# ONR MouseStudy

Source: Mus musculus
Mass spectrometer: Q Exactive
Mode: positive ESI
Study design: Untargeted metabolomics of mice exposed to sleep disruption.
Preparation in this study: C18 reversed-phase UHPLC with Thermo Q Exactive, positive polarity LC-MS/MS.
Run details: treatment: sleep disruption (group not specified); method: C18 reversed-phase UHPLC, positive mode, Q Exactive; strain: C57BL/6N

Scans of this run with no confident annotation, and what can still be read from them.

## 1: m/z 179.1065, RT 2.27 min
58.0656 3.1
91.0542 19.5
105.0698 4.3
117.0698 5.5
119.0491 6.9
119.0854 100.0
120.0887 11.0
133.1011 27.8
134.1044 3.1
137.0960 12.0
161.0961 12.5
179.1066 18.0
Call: Ion C11H15O2+, likely [M+H]+ of C11H14O2; structure open. Estimated probability 0.78.
Assigned peaks: 179.1066 = precursor | 161.0961 = C11H13O+ | 137.0960 = C9H13O+ | 133.1011 = C10H13+ | 119.0854 = C9H11+ | 119.0491 = C8H7O+ | 117.0698 = C9H9+ | 105.0698 = C8H9+ | 91.0542 = C7H7+

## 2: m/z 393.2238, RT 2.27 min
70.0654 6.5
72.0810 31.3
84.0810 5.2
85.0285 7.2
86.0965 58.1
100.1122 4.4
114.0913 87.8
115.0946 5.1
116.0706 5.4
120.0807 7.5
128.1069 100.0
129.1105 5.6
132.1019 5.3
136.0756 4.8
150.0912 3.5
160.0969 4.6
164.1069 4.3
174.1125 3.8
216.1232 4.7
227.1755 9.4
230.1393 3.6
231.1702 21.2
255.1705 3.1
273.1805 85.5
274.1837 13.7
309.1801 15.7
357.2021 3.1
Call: Ion C17H33N2O8+, likely [M+H]+ of C17H32N2O8; structure open. Class: Carboxylic acids and derivatives. Estimated probability 0.86.
Assigned peaks: 309.1801 = C16H25N2O4+ | 273.1805 = C13H25N2O4+ | 231.1702 = C11H23N2O3+ | 227.1755 = C12H23N2O2+ | 216.1232 = C10H18NO4+ | 164.1069 = C10H14NO+ | 160.0969 = C7H14NO3+ | 136.0756 = C8H10NO+ | 132.1019 = C6H14NO2+ | 128.1069 = C7H14NO+ | 120.0807 = C8H10N+ | 116.0706 = C5H10NO2+ | 114.0913 = C6H12NO+ | 100.1122 = C6H14N+ | 86.0965 = C5H12N+ | 85.0285 = C4H5O2+ | 84.0810 = C5H10N+ | 72.0810 = C4H10N+ | 70.0654 = C4H8N+

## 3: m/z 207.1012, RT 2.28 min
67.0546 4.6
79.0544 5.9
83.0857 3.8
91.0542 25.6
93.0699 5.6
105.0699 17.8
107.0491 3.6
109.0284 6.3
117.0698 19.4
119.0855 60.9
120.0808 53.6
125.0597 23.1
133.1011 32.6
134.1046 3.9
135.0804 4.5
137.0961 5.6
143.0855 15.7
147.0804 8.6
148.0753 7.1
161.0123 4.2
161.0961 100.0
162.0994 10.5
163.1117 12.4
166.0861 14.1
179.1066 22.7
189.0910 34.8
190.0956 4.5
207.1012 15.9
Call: Losses from the precursor: H2O to 189.0910, CO to 179.1066, CH2O2 to 161.0961, C2H2O3 to 133.1011. Fragments with one fitting formula: 143.0855 C11H11+, 133.1011 C10H13+, 119.0855 C9H11+, 117.0698 C9H9+, 105.0699 C8H9+, 93.0699 C7H9+, 91.0542 C7H7+, 79.0544 C6H7+.

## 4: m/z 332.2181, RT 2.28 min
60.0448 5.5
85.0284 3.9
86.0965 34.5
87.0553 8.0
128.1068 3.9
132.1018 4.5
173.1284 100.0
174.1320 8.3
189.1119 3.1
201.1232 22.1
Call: Tentatively Ser-Ile-Leu, CCC(C)C(NC(=O)C(N)CO)C(=O)NC(CC(C)C)C(=O)O or a related isomer (C15H29N3O5, [M+H]+). Class: Carboxylic acids and derivatives. Estimated probability 0.51.
Structure candidates for C15H29N3O5 [M+H]+, most likely first: Ser-Ile-Ile, CCC(C)C(NC(=O)C(NC(=O)C(N)CO)C(C)CC)C(=O)O 0.16 | Ser-Ile-Leu, CCC(C)C(NC(=O)C(N)CO)C(=O)NC(CC(C)C)C(=O)O 0.10 | Ser-Leu-Leu, CC(C)CC(NC(=O)C(CC(C)C)NC(=O)C(N)CO)C(=O)O 0.04 | Ser-Leu-Ile, CCC(C)C(NC(=O)C(CC(C)C)NC(=O)C(N)CO)C(=O)O 0.04 | not listed 0.66
Assigned peaks: 201.1232 = C9H17N2O3+ | 173.1284 = C8H17N2O2+ | 132.1018 = C6H14NO2+ | 87.0553 = C3H7N2O+ | 86.0965 = C5H12N+ | 60.0448 = C2H6NO+

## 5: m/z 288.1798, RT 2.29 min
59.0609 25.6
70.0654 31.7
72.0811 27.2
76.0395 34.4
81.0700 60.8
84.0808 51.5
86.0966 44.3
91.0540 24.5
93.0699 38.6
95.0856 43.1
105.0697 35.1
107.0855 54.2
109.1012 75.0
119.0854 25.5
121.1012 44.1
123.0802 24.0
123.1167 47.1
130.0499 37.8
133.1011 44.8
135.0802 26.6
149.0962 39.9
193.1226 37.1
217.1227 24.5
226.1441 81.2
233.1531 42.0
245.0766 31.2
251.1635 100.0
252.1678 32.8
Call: Ion formula probably C14H26NO5+. Estimated probability 0.78.
Assigned peaks: 226.1441 = C12H20NO3+ | 217.1227 = C14H17O2+ | 193.1226 = C12H17O2+ | 149.0962 = C10H13O+ | 135.0802 = C9H11O+ | 133.1011 = C10H13+ | 123.1167 = C9H15+ | 123.0802 = C8H11O+ | 121.1012 = C9H13+ | 119.0854 = C9H11+ | 109.1012 = C8H13+ | 107.0855 = C8H11+ | 105.0697 = C8H9+ | 95.0856 = C7H11+ | 93.0699 = C7H9+ | 91.0540 = C7H7+ | 81.0700 = C6H9+

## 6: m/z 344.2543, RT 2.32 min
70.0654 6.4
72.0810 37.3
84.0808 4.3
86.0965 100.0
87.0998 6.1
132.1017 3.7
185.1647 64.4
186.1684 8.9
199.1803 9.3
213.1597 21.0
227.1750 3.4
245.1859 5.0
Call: Tentatively Val-Leu-Ile, CCC(C)C(NC(=O)C(CC(C)C)NC(=O)C(N)C(C)C)C(=O)O or a related isomer (C17H33N3O4, [M+H]+). Class: Polypeptides. Estimated probability 0.52.
Structure candidates for C17H33N3O4 [M+H]+, most likely first: Val-Ile-Ile, CCC(C)C(NC(=O)C(NC(=O)C(N)C(C)C)C(C)CC)C(=O)O 0.06 | Val-Ile-Leu, CCC(C)C(NC(=O)C(N)C(C)C)C(=O)NC(CC(C)C)C(=O)O 0.04 | Val-Leu-Ile, CCC(C)C(NC(=O)C(CC(C)C)NC(=O)C(N)C(C)C)C(=O)O 0.03 | not listed 0.87
Assigned peaks: 245.1859 = C12H25N2O3+ | 213.1597 = C11H21N2O2+ | 199.1803 = C11H23N2O+ | 185.1647 = C10H21N2O+ | 86.0965 = C5H12N+ | 84.0808 = C5H10N+ | 72.0810 = C4H10N+ | 70.0654 = C4H8N+

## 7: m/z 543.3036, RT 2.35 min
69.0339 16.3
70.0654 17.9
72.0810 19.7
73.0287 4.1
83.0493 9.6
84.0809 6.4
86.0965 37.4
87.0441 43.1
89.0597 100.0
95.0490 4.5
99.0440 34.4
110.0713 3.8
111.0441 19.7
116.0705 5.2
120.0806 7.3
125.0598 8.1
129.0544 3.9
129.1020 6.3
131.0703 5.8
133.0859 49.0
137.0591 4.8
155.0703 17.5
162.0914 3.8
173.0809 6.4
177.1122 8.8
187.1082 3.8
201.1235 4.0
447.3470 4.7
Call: Fragments with one fitting formula: 120.0806 C8H10N+, 116.0705 C5H10NO2+, 89.0597 C4H9O2+, 87.0441 C4H7O2+, 86.0965 C5H12N+, 84.0809 C5H10N+, 83.0493 C5H7O+, 72.0810 C4H10N+, 70.0654 C4H8N+, 69.0339 C4H5O+.

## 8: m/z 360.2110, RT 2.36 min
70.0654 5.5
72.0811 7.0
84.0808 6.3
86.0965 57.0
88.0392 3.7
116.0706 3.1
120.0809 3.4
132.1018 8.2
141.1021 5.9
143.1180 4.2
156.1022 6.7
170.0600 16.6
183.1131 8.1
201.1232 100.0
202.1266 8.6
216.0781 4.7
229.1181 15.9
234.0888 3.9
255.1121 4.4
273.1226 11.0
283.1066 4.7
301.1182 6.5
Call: Tentatively Asp-Leu-Ile, CCC(C)C(NC(=O)C(CC(C)C)NC(=O)C(N)CC(=O)O)C(=O)O or a related isomer (C16H29N3O6, [M+H]+). Class: Polypeptides. Estimated probability 0.51.
Structure candidates for C16H29N3O6 [M+H]+, most likely first: Asp-Ile-Ile, CCC(C)C(NC(=O)C(NC(=O)C(N)CC(=O)O)C(C)CC)C(=O)O 0.11 | Asp-Leu-Ile, CCC(C)C(NC(=O)C(CC(C)C)NC(=O)C(N)CC(=O)O)C(=O)O 0.08 | Asp-Leu-Leu, CC(C)CC(NC(=O)C(CC(C)C)NC(=O)C(N)CC(=O)O)C(=O)O 0.07 | Asp-Ile-Leu, CCC(C)C(NC(=O)C(N)CC(=O)O)C(=O)NC(CC(C)C)C(=O)O 0.07 | not listed 0.67
Assigned peaks: 229.1181 = C10H17N2O4+ | 201.1232 = C9H17N2O3+ | 183.1131 = C9H15N2O2+ | 170.0600 = C11H8NO+ | 156.1022 = C8H14NO2+ | 143.1180 = C7H15N2O+ | 141.1021 = C7H13N2O+ | 132.1018 = C6H14NO2+ | 86.0965 = C5H12N+ | 84.0808 = C5H10N+ | 72.0811 = C4H10N+ | 70.0654 = C4H8N+

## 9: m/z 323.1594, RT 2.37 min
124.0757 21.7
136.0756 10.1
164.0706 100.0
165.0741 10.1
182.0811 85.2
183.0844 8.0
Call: Ion formula probably C16H23N2O5+. Estimated probability 0.51.
Assigned peaks: 182.0811 = C9H12NO3+ | 164.0706 = C9H10NO2+ | 136.0756 = C8H10NO+ | 124.0757 = C7H10NO+

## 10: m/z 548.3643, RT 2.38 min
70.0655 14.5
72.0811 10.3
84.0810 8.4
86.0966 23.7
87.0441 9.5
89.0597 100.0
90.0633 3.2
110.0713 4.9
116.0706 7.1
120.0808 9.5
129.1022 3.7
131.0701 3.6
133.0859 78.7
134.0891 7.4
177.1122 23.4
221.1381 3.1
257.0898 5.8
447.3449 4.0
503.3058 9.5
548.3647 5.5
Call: Ion formula probably C24H54NO12+. Estimated probability 0.66.
Assigned peaks: 548.3647 = precursor | 503.3058 = C22H47O12+ | 177.1122 = C8H17O4+ | 133.0859 = C6H13O3+ | 120.0808 = C8H10N+ | 116.0706 = C5H10NO2+ | 89.0597 = C4H9O2+ | 87.0441 = C4H7O2+ | 86.0966 = C5H12N+ | 84.0810 = C5H10N+ | 72.0811 = C4H10N+ | 70.0655 = C4H8N+

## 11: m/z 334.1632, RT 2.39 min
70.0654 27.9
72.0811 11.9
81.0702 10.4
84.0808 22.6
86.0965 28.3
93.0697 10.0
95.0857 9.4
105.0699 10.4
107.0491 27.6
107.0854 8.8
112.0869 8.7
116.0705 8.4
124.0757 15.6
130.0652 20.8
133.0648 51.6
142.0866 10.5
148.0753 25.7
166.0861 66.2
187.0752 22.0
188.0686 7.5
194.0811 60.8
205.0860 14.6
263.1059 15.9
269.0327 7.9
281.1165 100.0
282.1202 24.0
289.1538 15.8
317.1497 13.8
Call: Ion formula probably C18H24NO5+. Another ion of the same compound would help confirm this. Estimated probability 0.66.
Assigned peaks: 281.1165 = C18H17O3+ | 263.1059 = C18H15O2+ | 205.0860 = C12H13O3+ | 194.0811 = C10H12NO3+ | 187.0752 = C12H11O2+ | 166.0861 = C9H12NO2+ | 148.0753 = C9H10NO+ | 142.0866 = C7H12NO2+ | 133.0648 = C9H9O+ | 130.0652 = C9H8N+ | 124.0757 = C7H10NO+ | 116.0705 = C5H10NO2+ | 107.0854 = C8H11+ | 107.0491 = C7H7O+ | 105.0699 = C8H9+ | 95.0857 = C7H11+ | 93.0697 = C7H9+ | 86.0965 = C5H12N+ | 84.0808 = C5H10N+ | 81.0702 = C6H9+ | 72.0811 = C4H10N+ | 70.0654 = C4H8N+

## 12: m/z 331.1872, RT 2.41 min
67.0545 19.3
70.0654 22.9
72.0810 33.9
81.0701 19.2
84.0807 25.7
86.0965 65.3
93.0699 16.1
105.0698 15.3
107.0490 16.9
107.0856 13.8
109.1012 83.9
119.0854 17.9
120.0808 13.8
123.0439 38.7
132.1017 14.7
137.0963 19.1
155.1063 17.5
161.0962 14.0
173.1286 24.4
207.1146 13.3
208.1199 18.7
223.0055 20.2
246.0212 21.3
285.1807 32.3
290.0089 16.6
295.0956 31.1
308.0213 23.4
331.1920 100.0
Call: Losses from the precursor: CH2O2 to 285.1807. Fragments with one fitting formula: 137.0963 C9H13O+, 120.0808 C8H10N+, 119.0854 C9H11+, 109.1012 C8H13+, 107.0856 C8H11+, 105.0698 C8H9+, 93.0699 C7H9+, 86.0965 C5H12N+, 84.0807 C5H10N+, 81.0701 C6H9+, 72.0810 C4H10N+, 70.0654 C4H8N+, 67.0545 C5H7+.

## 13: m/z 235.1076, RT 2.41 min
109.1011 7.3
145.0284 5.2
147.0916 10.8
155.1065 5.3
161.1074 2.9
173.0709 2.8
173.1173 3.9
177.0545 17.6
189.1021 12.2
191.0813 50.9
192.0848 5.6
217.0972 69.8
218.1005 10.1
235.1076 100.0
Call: [M+H]+ of C12H14N2O3; best candidate, uncertain: 4-(2-hydroxyethyl)-6,7-dimethyl-1H-quinoxaline-2,3-dione, Cc1cc2[nH]c(=O)c(=O)n(CCO)c2cc1C. Estimated probability 0.59.
Structure candidates for C12H14N2O3 [M+H]+, most likely first: 4-(2-hydroxyethyl)-6,7-dimethyl-1H-quinoxaline-2,3-dione, Cc1cc2[nH]c(=O)c(=O)n(CCO)c2cc1C 0.59 | 6-methyl-4-morpholin-4-yl-1H-furo[3,4-c]pyridin-3-one, Cc1cc2c(c(N3CCOCC3)n1)C(=O)OC2 0.06 | not listed 0.35
Assigned peaks: 235.1076 = precursor | 217.0972 = C12H13N2O2+ | 191.0813 = C10H11N2O2+ | 189.1021 = C11H13N2O+ | 177.0545 = C10H9O3+ | 173.0709 = C10H9N2O+ | 161.1074 = C10H13N2+ | 147.0916 = C9H11N2+ | 145.0284 = C9H5O2+ | 109.1011 = C8H13+

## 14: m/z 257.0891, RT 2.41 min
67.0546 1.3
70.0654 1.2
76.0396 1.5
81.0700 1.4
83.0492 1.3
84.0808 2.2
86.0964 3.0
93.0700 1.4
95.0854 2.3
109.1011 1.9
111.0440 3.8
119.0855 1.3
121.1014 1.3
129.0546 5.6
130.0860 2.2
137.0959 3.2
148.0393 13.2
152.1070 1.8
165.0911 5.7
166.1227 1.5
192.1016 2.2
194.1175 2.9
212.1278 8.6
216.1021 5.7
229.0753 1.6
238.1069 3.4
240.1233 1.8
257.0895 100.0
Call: [M+Na]+ of C12H14N2O3; best candidate, uncertain: 4-(2-hydroxyethyl)-6,7-dimethyl-1H-quinoxaline-2,3-dione, Cc1cc2[nH]c(=O)c(=O)n(CCO)c2cc1C. Another ion of the same compound would help confirm this. Estimated probability 0.54.
Assigned peaks: 257.0895 = precursor | 192.1016 = C11H14NO2+ | 165.0911 = C10H13O2+ | 152.1070 = C9H14NO+ | 148.0393 = C8H6NO2+ | 137.0959 = C9H13O+ | 130.0860 = C6H12NO2+ | 129.0546 = C6H9O3+ | 121.1014 = C9H13+ | 119.0855 = C9H11+ | 111.0440 = C6H7O2+ | 109.1011 = C8H13+ | 95.0854 = C7H11+ | 93.0700 = C7H9+ | 84.0808 = C5H10N+ | 83.0492 = C5H7O+ | 81.0700 = C6H9+ | 76.0396 = C2H6NO2+ | 70.0654 = C4H8N+ | 67.0546 = C5H7+

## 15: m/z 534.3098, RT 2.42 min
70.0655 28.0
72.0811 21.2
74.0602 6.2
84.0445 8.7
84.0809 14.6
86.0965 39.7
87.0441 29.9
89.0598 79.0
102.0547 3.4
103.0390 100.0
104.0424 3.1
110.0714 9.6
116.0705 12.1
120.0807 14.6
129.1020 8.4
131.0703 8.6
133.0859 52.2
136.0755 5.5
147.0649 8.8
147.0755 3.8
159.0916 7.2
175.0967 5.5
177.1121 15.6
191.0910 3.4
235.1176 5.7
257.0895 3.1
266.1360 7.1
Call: Ion formula probably C22H48NO13+. Estimated probability 0.54.
Assigned peaks: 235.1176 = C10H19O6+ | 177.1121 = C8H17O4+ | 175.0967 = C8H15O4+ | 147.0649 = C6H11O4+ | 133.0859 = C6H13O3+ | 131.0703 = C6H11O3+ | 103.0390 = C4H7O3+ | 89.0598 = C4H9O2+ | 87.0441 = C4H7O2+

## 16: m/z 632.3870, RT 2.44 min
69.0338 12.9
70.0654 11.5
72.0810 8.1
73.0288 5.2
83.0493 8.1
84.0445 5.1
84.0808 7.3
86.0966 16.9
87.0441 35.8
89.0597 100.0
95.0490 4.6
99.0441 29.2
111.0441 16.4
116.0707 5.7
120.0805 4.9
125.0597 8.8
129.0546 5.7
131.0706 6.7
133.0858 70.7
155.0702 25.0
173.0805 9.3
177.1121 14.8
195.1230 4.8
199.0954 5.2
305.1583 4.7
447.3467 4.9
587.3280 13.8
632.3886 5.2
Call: Ion formula probably C28H58NO14+. Estimated probability 0.59.
Assigned peaks: 632.3886 = precursor | 587.3280 = C26H51O14+ | 305.1583 = C14H25O7+ | 199.0954 = C10H15O4+ | 195.1230 = C8H19O5+ | 177.1121 = C8H17O4+ | 173.0805 = C8H13O4+ | 155.0702 = C8H11O3+ | 133.0858 = C6H13O3+ | 131.0706 = C6H11O3+ | 129.0546 = C6H9O3+ | 125.0597 = C7H9O2+ | 111.0441 = C6H7O2+ | 99.0441 = C5H7O2+ | 95.0490 = C6H7O+ | 89.0597 = C4H9O2+ | 87.0441 = C4H7O2+ | 83.0493 = C5H7O+ | 73.0288 = C3H5O2+ | 69.0338 = C4H5O+

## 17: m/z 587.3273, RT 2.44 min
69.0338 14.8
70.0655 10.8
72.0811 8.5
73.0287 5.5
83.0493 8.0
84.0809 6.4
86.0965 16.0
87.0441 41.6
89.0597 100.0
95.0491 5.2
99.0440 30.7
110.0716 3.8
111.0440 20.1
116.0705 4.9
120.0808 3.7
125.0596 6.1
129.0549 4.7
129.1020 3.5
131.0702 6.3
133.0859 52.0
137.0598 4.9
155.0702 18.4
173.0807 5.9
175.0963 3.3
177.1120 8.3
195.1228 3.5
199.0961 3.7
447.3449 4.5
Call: Fragments with one fitting formula: 89.0597 C4H9O2+, 87.0441 C4H7O2+, 86.0965 C5H12N+, 84.0809 C5H10N+, 83.0493 C5H7O+, 73.0287 C3H5O2+, 72.0811 C4H10N+, 70.0655 C4H8N+, 69.0338 C4H5O+.

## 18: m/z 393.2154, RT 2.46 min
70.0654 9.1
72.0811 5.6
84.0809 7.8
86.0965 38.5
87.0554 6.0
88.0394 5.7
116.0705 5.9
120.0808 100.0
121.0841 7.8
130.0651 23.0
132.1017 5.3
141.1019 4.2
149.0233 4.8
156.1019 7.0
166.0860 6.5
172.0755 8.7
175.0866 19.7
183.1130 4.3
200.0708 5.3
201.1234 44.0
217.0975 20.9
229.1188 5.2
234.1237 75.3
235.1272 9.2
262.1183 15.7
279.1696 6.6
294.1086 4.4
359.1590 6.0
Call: Ion formula probably C19H29N4O5+. This scan alone may not settle the call. Estimated probability 0.74.
Assigned peaks: 294.1086 = C13H16N3O5+ | 279.1696 = C15H23N2O3+ | 262.1183 = C13H16N3O3+ | 234.1237 = C12H16N3O2+ | 229.1188 = C10H17N2O4+ | 217.0975 = C12H13N2O2+ | 201.1234 = C9H17N2O3+ | 200.0708 = C12H10NO2+ | 183.1130 = C9H15N2O2+ | 175.0866 = C10H11N2O+ | 172.0755 = C11H10NO+ | 166.0860 = C9H12NO2+ | 156.1019 = C8H14NO2+ | 149.0233 = C8H5O3+ | 141.1019 = C7H13N2O+ | 132.1017 = C6H14NO2+ | 130.0651 = C9H8N+ | 120.0808 = C8H10N+ | 116.0705 = C5H10NO2+ | 88.0394 = C3H6NO2+ | 87.0554 = C3H7N2O+ | 86.0965 = C5H12N+ | 84.0809 = C5H10N+ | 72.0811 = C4H10N+ | 70.0654 = C4H8N+

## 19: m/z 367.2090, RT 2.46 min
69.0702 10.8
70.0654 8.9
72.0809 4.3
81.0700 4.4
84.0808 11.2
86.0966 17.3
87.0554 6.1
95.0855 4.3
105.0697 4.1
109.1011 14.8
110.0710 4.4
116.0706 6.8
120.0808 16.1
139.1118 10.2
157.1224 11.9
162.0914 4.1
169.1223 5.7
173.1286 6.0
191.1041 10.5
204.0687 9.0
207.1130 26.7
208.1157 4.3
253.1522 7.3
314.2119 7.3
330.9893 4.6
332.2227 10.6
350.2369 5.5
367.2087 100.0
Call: Candidate ion formulas, none certain: C16H27N6O4+ (score 0.56, explains 83%). Top candidate: [M+H]+ of C16H26N6O4. Assuming C16H27N6O4+: fragments: 207.1130 C11H15N2O2+, 191.1041 C8H11N6+, 173.1286 C8H17N2O2+, 169.1223 C10H17O2+, 162.0914 C10H12NO+, 157.1224 C9H17O2+, 139.1118 C9H15O+, 120.0808 C8H10N+, 116.0706 C5H10NO2+, 110.0710 C5H8N3+, 109.1011 C8H13+, 105.0697 C8H9+, 95.0855 C7H11+, 87.0554 C3H7N2O+, 86.0966 C5H12N+, 84.0808 C5H10N+, 81.0700 C6H9+, 72.0809 C4H10N+, 70.0654 C4H8N+, 69.0702 C5H9+.
